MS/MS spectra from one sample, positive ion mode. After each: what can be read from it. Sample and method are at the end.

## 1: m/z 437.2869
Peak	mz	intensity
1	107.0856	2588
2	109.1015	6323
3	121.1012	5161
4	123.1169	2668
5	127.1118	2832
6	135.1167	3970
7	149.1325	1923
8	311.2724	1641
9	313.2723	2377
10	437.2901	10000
By mass alone: 149.1325 C11H17+, 135.1167 C10H15+, 127.1118 C8H15O+, 123.1169 C9H15+, 109.1015 C8H13+, 107.0856 C8H11+. No formula scored well. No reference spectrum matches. Elutes at 6.9 min.

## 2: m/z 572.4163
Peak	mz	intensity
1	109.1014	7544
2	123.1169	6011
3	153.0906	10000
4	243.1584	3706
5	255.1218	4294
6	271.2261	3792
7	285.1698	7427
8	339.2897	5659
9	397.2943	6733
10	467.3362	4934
By mass alone: 123.1169 C9H15+, 109.1014 C8H13+. No formula scored well. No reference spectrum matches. Elutes at 7.0 min.

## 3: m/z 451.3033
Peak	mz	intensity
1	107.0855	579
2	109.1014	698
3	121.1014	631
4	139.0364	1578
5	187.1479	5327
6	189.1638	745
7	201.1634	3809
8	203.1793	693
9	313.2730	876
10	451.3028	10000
By mass alone: 109.1014 C8H13+, 107.0855 C8H11+. No formula scored well. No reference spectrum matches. Elutes at 7.0 min.

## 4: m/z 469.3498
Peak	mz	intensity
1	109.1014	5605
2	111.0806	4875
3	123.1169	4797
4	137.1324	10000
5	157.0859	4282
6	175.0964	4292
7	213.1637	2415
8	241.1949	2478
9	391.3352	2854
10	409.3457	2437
By mass alone: 157.0859 C8H13O3+, 137.1324 C10H17+, 123.1169 C9H15+, 111.0806 C7H11O+, 109.1014 C8H13+. No formula scored well. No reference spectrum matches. Elutes at 7.0 min.

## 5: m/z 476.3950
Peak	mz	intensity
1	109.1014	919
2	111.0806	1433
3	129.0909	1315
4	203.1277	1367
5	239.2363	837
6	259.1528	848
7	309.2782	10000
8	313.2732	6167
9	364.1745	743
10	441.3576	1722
By mass alone: 129.0909 C7H13O2+, 111.0806 C7H11O+, 109.1014 C8H13+. No formula scored well. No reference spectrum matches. Elutes at 7.0 min.

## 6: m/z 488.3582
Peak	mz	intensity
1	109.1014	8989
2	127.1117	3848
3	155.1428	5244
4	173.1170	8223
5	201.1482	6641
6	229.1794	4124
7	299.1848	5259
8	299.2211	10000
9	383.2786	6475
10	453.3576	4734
By mass alone: 173.1170 C9H17O3+, 155.1428 C10H19O+, 127.1117 C8H15O+, 109.1014 C8H13+. No formula scored well. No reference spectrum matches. Elutes at 7.0 min.

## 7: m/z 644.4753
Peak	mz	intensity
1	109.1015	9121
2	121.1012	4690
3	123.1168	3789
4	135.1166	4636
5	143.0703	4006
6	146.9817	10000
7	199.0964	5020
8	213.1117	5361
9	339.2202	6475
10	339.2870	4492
By mass alone: 143.0703 C7H11O3+, 135.1166 C10H15+, 123.1168 C9H15+, 109.1015 C8H13+. No formula scored well. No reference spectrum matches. Elutes at 7.0 min.

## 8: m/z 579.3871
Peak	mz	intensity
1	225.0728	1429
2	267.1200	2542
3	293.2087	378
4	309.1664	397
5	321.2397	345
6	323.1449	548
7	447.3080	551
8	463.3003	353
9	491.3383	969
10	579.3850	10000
No formula scored well. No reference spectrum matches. Elutes at 7.1 min.

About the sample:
The study covers: Homo sapiens, Felis catus
Instrument: qExactive
Preparation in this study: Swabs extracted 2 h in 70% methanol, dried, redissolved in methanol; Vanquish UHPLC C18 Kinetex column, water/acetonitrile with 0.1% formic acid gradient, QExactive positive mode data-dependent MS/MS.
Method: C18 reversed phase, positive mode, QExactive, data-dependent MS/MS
Extract: 70% methanol swab extract
Project: Fermentation Festival Samples GNPS
Accession: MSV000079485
